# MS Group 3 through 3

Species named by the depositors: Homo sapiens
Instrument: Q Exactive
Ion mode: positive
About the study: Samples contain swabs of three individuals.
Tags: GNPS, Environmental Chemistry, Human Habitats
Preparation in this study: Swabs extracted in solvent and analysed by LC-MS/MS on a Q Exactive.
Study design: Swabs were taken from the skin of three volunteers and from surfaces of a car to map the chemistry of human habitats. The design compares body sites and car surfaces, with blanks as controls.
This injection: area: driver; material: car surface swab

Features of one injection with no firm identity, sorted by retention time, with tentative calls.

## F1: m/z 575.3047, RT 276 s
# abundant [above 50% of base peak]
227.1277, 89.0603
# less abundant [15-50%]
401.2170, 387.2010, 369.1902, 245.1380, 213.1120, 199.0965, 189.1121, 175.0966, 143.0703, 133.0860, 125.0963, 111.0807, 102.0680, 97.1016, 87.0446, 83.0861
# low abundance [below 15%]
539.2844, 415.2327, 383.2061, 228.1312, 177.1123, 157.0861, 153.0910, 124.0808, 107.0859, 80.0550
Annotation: Tentative composition C28H47O12+.
Assigned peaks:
- 539.2844: C28H43O10+ loss of 2 H2O
- 415.2327: C21H35O8+ loss of C7H12O4
- 401.2170: C20H33O8+ loss of C8H14O4
- 387.2010: C19H31O8+ loss of C9H16O4
- 383.2061: C20H31O7+ loss of C8H16O5
- 369.1902: C19H29O7+
- 245.1380: C12H21O5+
- 227.1277: C12H19O4+
- 213.1120: C11H17O4+
- 199.0965: C10H15O4+
- 189.1121: C9H17O4+
- 175.0966: C8H15O4+
- 157.0861: C8H13O3+
- 153.0910: C9H13O2+
- 143.0703: C7H11O3+
- 125.0963: C8H13O+
- 111.0807: C7H11O+
- 107.0859: C8H11+
- 97.1016: C7H13+
- 89.0603: C4H9O2+
- 87.0446: C4H7O2+
- 83.0861: C6H11+

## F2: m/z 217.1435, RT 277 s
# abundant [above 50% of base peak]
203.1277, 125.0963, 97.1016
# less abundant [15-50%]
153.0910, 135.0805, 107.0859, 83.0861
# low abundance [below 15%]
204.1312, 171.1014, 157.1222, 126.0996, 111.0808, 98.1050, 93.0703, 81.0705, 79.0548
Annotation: [M+H]+ of C11H20O4, probably Dimethyl azelate, COC(=O)CCCCCCCC(=O)OC. Class: Fatty Acyls. (p = 0.71).
Ranked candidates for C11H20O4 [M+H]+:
- Dimethyl azelate, COC(=O)CCCCCCCC(=O)OC 71%
- 10-Methoxy-10-oxodecanoic acid, COC(=O)CCCCCCCCC(=O)O 4%
- not listed 25%
Assigned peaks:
- 203.1277: C10H19O4+ loss of CH2
- 171.1014: C9H15O3+ loss of C2H6O
- 157.1222: C9H17O2+ (piece *CCCCCCCC(=O)OC)
- 153.0910: C9H13O2+ loss of C2H8O2
- 135.0805: C9H11O+ loss of C2H10O3
- 125.0963: C8H13O+ loss of C3H8O3
- 111.0808: C7H11O+ loss of C4H10O3
- 107.0859: C8H11+ loss of C3H10O4
- 97.1016: C7H13+ loss of C4H8O4
- 93.0703: C7H9+ loss of C4H12O4
- 83.0861: C6H11+ loss of C5H10O4
- 81.0705: C6H9+ loss of C5H12O4
- 79.0548: C6H7+ loss of C5H14O4

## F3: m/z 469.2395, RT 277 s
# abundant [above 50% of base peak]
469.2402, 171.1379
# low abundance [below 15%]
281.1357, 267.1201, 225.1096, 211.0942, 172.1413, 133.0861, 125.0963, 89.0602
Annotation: Tentative composition C22H38NaO9+. (p = 0.59).
Assigned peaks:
- 469.2402: C22H38NaO9+ precursor
- 281.1357: C13H22NaO5+ loss of C9H16O4
- 267.1201: C12H20NaO5+
- 225.1096: C10H18NaO4+
- 211.0942: C9H16NaO4+
- 171.1379: C10H19O2+
- 125.0963: C8H13O+
- 89.0602: C4H9O2+

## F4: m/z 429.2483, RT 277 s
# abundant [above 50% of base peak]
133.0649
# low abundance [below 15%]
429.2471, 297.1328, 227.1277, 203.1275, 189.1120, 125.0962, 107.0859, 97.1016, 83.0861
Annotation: Tentative composition C22H37O8+. This ion alone may not settle the call. (p = 0.69).
Assigned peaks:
- 429.2471: C22H37O8+ precursor
- 297.1328: C15H21O6+ loss of C7H16O2
- 227.1277: C12H19O4+
- 203.1275: C10H19O4+
- 189.1120: C9H17O4+
- 133.0649: C9H9O+
- 125.0962: C8H13O+
- 107.0859: C8H11+
- 97.1016: C7H13+
- 83.0861: C6H11+

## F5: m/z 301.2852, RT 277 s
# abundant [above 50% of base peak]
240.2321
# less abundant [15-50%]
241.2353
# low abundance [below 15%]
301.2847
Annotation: [M+H]+ of C17H36N2O2; probably lauramidopropyl dimethylamine oxide, CCCCCCCCCCCC(=O)NCCC[N+](C)(C)[O-] or a near isomer. Class: Fatty Acyls. (p = 0.76).
Ranked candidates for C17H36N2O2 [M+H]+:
- lauramidopropyl dimethylamine oxide, CCCCCCCCCCCC(=O)NCCC[N+](C)(C)[O-] 76%
- not listed 24%
Assigned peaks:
- 301.2847: C17H37N2O2+ precursor
- 240.2321: C15H30NO+ loss of C2H7NO

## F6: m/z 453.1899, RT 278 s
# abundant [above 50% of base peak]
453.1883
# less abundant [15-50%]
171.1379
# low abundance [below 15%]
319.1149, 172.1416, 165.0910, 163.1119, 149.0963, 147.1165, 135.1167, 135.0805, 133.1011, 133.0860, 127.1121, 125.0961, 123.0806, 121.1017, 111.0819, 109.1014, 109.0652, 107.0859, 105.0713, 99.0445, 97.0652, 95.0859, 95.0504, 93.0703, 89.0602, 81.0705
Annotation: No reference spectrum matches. Candidate ion formulas, none certain: C26H29O7+, score 0.81; C18H33N2O9S+, score 0.10. Under C26H29O7+: main product ions: 171.1379 C10H19O2+, 165.0910 C10H13O2+, 163.1119 C11H15O+, 149.0963 C10H13O+, 147.1165 C11H15+, 135.1167 C10H15+, 135.0805 C9H11O+, 127.1121 C8H15O+, 125.0961 C8H13O+, 123.0806 C8H11O+, 121.1017 C9H13+, 109.1014 C8H13+, 109.0652 C7H9O+, 107.0859 C8H11+, 99.0445 C5H7O2+, 97.0652 C6H9O+, 95.0859 C7H11+, 93.0703 C7H9+, 81.0705 C6H9+.

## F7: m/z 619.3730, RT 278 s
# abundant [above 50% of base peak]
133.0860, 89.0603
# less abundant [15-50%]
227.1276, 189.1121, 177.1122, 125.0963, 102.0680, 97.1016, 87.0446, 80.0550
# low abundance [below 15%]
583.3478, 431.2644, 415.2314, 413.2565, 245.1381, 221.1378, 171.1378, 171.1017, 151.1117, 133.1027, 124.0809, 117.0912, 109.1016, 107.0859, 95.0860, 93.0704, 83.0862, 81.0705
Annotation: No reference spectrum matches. No formula scored well. Small ions: 125.0963 C8H13O+, 117.0912 C6H13O2+, 109.1016 C8H13+, 107.0859 C8H11+, 97.1016 C7H13+, 95.0860 C7H11+, 93.0704 C7H9+, 89.0603 C4H9O2+, 87.0446 C4H7O2+, 83.0862 C6H11+, 81.0705 C6H9+.

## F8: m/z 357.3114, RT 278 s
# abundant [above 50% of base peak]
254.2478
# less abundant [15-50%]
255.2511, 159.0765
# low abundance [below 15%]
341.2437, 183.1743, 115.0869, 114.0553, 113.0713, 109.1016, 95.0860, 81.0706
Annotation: Ion C20H41N2O3+, likely [M+H]+ of C20H40N2O3; structure open. (p = 0.71).
Ranked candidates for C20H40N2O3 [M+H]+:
- carboxymethyl-dimethyl-[3-(tridecanoylamino)propyl]azanium, CCCCCCCCCCCCC(=O)NCCC[N+](C)(C)CC(=O)[O-] 30%
- 2,5-diaminopentanoic acid pentadecanoic acid, CCCCCCCCCCCCCCC(=O)NC(CCCN)C(=O)O 22%
- Lys-C14:0, CCCCCCCCCCCCCC(=O)NC(CCCCN)C(=O)O 3%
- not listed 45%
Assigned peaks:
- 254.2478: C16H32NO+ loss of C4H9NO2
- 183.1743: C12H23O+ loss of C8H18N2O2
- 159.0765: C6H11N2O3+ loss of C14H30
- 115.0869: C5H11N2O+
- 114.0553: C5H8NO2+
- 113.0713: C5H9N2O+
- 109.1016: C8H13+
- 95.0860: C7H11+
- 81.0706: C6H9+

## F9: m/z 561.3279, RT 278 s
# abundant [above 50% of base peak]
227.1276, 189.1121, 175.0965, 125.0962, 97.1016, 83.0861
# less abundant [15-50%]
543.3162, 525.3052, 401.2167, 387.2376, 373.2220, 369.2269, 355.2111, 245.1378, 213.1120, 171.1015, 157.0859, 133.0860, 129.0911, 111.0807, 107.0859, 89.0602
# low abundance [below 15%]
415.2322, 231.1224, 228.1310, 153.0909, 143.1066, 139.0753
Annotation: Tentative composition C28H49O11+.
Assigned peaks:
- 543.3162: C28H47O10+ loss of H2O
- 525.3052: C28H45O9+ loss of 2 H2O
- 415.2322: C21H35O8+ loss of C7H14O3
- 401.2167: C20H33O8+ loss of C8H16O3
- 387.2376: C20H35O7+ loss of C8H14O4
- 373.2220: C19H33O7+ loss of C9H16O4
- 369.2269: C20H33O6+ loss of C8H16O5
- 355.2111: C19H31O6+
- 245.1378: C12H21O5+
- 231.1224: C11H19O5+
- 227.1276: C12H19O4+
- 213.1120: C11H17O4+
- 189.1121: C9H17O4+
- 175.0965: C8H15O4+
- 171.1015: C9H15O3+
- 157.0859: C8H13O3+
- 153.0909: C9H13O2+
- 143.1066: C8H15O2+
- 139.0753: C8H11O2+
- 129.0911: C7H13O2+
- 125.0962: C8H13O+
- 111.0807: C7H11O+
- 107.0859: C8H11+
- 97.1016: C7H13+
- 89.0602: C4H9O2+
- 83.0861: C6H11+

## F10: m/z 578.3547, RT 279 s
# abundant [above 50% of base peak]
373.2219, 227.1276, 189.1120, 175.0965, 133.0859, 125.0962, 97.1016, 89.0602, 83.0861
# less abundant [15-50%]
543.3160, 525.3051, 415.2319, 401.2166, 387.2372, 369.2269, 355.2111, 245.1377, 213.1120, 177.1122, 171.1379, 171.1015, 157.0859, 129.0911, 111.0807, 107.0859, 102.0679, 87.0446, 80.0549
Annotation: Tentative composition C28H52NO11+.
Assigned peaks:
- 543.3160: C28H47O10+ loss of H2O + NH3
- 525.3051: C28H45O9+ loss of 2 H2O + NH3
- 415.2319: C21H35O8+ loss of C7H17NO3
- 401.2166: C20H33O8+ loss of C8H19NO3
- 387.2372: C20H35O7+ loss of C8H17NO4
- 373.2219: C19H33O7+
- 369.2269: C20H33O6+
- 355.2111: C19H31O6+
- 245.1377: C12H21O5+
- 227.1276: C12H19O4+
- 213.1120: C11H17O4+
- 189.1120: C9H17O4+
- 175.0965: C8H15O4+
- 171.1379: C10H19O2+
- 171.1015: C9H15O3+
- 157.0859: C8H13O3+
- 129.0911: C7H13O2+
- 125.0962: C8H13O+
- 111.0807: C7H11O+
- 107.0859: C8H11+
- 97.1016: C7H13+
- 89.0602: C4H9O2+
- 87.0446: C4H7O2+
- 83.0861: C6H11+

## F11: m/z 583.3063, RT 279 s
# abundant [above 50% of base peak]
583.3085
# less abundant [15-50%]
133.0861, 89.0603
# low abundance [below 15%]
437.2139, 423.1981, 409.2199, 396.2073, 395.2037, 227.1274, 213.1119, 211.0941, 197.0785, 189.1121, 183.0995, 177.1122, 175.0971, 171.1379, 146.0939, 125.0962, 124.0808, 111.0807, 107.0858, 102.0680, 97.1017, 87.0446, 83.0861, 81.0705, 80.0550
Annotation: Tentative composition C28H48NaO11+.
Assigned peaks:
- 583.3085: C28H48NaO11+ precursor
- 437.2139: C21H34NaO8+ loss of C7H14O3
- 423.1981: C20H32NaO8+ loss of C8H16O3
- 409.2199: C20H34NaO7+ loss of C8H14O4
- 395.2037: C19H32NaO7+ loss of C9H16O4
- 227.1274: C12H19O4+
- 213.1119: C11H17O4+
- 211.0941: C9H16NaO4+
- 197.0785: C8H14NaO4+
- 189.1121: C9H17O4+
- 183.0995: C8H16NaO3+
- 175.0971: C8H15O4+
- 171.1379: C10H19O2+
- 125.0962: C8H13O+
- 111.0807: C7H11O+
- 107.0858: C8H11+
- 97.1017: C7H13+
- 89.0603: C4H9O2+
- 87.0446: C4H7O2+
- 83.0861: C6H11+
- 81.0705: C6H9+

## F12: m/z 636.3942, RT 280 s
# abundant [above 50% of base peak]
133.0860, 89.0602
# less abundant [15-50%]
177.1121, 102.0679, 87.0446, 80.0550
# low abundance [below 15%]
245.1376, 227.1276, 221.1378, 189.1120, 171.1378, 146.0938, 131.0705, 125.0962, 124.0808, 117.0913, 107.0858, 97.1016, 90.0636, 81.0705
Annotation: Tentative composition C31H58NO12+.
Assigned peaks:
- 245.1376: C12H21O5+
- 227.1276: C12H19O4+
- 221.1378: C10H21O5+
- 189.1120: C9H17O4+
- 171.1378: C10H19O2+
- 131.0705: C6H11O3+
- 125.0962: C8H13O+
- 117.0913: C6H13O2+
- 107.0858: C8H11+
- 97.1016: C7H13+
- 89.0602: C4H9O2+
- 87.0446: C4H7O2+
- 81.0705: C6H9+

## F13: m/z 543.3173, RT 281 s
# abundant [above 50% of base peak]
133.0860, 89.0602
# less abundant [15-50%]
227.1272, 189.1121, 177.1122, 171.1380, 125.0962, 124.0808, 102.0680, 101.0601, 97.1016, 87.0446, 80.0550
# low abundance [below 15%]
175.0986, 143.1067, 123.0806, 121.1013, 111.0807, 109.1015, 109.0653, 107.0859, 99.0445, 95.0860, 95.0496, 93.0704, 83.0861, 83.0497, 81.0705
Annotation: Tentative composition C28H47O10+. This scan alone may not settle the call. (p = 0.85).
Assigned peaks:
- 227.1272: C12H19O4+
- 189.1121: C9H17O4+
- 171.1380: C10H19O2+
- 143.1067: C8H15O2+
- 125.0962: C8H13O+
- 123.0806: C8H11O+
- 121.1013: C9H13+
- 111.0807: C7H11O+
- 109.1015: C8H13+
- 109.0653: C7H9O+
- 107.0859: C8H11+
- 101.0601: C5H9O2+
- 99.0445: C5H7O2+
- 97.1016: C7H13+
- 95.0860: C7H11+
- 95.0496: C6H7O+
- 93.0704: C7H9+
- 89.0602: C4H9O2+
- 87.0446: C4H7O2+
- 83.0861: C6H11+
- 83.0497: C5H7O+
- 81.0705: C6H9+

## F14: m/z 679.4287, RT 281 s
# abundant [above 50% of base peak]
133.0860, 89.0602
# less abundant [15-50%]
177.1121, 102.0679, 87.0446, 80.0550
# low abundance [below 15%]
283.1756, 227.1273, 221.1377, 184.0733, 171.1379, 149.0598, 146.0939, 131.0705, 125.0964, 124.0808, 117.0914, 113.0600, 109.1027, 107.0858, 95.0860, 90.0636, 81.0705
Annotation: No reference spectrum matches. Candidate ion formulas, none certain: C34H63O13+, score 0.12. Small ions: 125.0964 C8H13O+, 117.0914 C6H13O2+, 107.0858 C8H11+, 95.0860 C7H11+, 89.0602 C4H9O2+, 87.0446 C4H7O2+.

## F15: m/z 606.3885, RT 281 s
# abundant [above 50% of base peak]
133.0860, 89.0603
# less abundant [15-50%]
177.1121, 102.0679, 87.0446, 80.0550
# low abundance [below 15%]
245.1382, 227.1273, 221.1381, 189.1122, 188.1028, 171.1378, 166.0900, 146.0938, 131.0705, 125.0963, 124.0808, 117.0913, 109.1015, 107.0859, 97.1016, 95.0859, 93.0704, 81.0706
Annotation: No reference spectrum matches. No formula scored well. Small ions: 125.0963 C8H13O+, 117.0913 C6H13O2+, 97.1016 C7H13+, 95.0859 C7H11+, 89.0603 C4H9O2+, 87.0446 C4H7O2+.

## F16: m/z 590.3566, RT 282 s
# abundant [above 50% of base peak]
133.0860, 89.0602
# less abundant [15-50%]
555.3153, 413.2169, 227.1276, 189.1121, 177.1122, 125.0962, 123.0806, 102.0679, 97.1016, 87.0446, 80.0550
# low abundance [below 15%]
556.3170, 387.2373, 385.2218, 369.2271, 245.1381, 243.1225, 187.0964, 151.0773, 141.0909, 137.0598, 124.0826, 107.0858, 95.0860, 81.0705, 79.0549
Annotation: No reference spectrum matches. No formula scored well. Small ions: 125.0962 C8H13O+, 123.0806 C8H11O+, 107.0858 C8H11+, 97.1016 C7H13+, 95.0860 C7H11+, 89.0602 C4H9O2+, 87.0446 C4H7O2+, 81.0705 C6H9+, 79.0549 C6H7+.

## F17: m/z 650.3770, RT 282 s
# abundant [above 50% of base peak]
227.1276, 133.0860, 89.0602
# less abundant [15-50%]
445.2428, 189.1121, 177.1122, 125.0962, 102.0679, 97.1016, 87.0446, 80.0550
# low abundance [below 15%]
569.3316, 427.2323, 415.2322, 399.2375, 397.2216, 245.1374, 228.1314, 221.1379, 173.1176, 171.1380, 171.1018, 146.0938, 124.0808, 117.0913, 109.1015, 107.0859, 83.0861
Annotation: Tentative composition C31H56NO13+.
Assigned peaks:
- 569.3316: C30H49O10+ loss of CH7NO3
- 445.2428: C22H37O9+
- 427.2323: C22H35O8+
- 415.2322: C21H35O8+
- 399.2375: C21H35O7+
- 397.2216: C21H33O7+
- 245.1374: C12H21O5+
- 227.1276: C12H19O4+
- 221.1379: C10H21O5+
- 189.1121: C9H17O4+
- 173.1176: C9H17O3+
- 171.1380: C10H19O2+
- 171.1018: C9H15O3+
- 125.0962: C8H13O+
- 117.0913: C6H13O2+
- 109.1015: C8H13+
- 107.0859: C8H11+
- 97.1016: C7H13+
- 89.0602: C4H9O2+
- 87.0446: C4H7O2+
- 83.0861: C6H11+

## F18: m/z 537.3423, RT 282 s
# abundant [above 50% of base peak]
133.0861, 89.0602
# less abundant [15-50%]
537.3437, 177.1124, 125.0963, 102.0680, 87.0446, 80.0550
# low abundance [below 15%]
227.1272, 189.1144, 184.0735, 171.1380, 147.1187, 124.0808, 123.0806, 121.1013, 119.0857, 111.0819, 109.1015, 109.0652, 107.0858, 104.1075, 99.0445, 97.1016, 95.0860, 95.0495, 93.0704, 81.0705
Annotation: Tentative composition C30H49O8+. This scan alone may not settle the call. (p = 0.83).
Assigned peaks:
- 537.3437: C30H49O8+ precursor
- 227.1272: C12H19O4+
- 184.0735: C9H12O4+•
- 171.1380: C10H19O2+
- 125.0963: C8H13O+
- 123.0806: C8H11O+
- 121.1013: C9H13+
- 119.0857: C9H11+
- 109.1015: C8H13+
- 109.0652: C7H9O+
- 107.0858: C8H11+
- 99.0445: C5H7O2+
- 97.1016: C7H13+
- 95.0860: C7H11+
- 95.0495: C6H7O+
- 93.0704: C7H9+
- 87.0446: C4H7O2+
- 81.0705: C6H9+

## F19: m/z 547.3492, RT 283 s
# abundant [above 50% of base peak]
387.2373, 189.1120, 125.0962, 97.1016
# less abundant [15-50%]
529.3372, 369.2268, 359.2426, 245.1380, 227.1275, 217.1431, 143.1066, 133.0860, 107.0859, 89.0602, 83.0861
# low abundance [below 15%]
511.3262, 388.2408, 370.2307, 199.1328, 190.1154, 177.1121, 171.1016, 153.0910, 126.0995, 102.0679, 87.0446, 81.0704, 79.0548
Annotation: Ion C28H51O10+, likely [M+H]+ of C28H50O10; structure open. (p = 0.84).
Assigned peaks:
- 529.3372: C28H49O9+ loss of H2O
- 511.3262: C28H47O8+ loss of 2 H2O
- 387.2373: C20H35O7+ loss of C8H16O3
- 369.2268: C20H33O6+ loss of C8H18O4
- 359.2426: C19H35O6+ loss of C9H16O4
- 245.1380: C12H21O5+
- 227.1275: C12H19O4+
- 217.1431: C11H21O4+
- 199.1328: C11H19O3+
- 189.1120: C9H17O4+
- 171.1016: C9H15O3+
- 153.0910: C9H13O2+
- 143.1066: C8H15O2+
- 125.0962: C8H13O+
- 107.0859: C8H11+
- 97.1016: C7H13+
- 89.0602: C4H9O2+
- 87.0446: C4H7O2+
- 83.0861: C6H11+
- 81.0704: C6H9+
- 79.0548: C6H7+
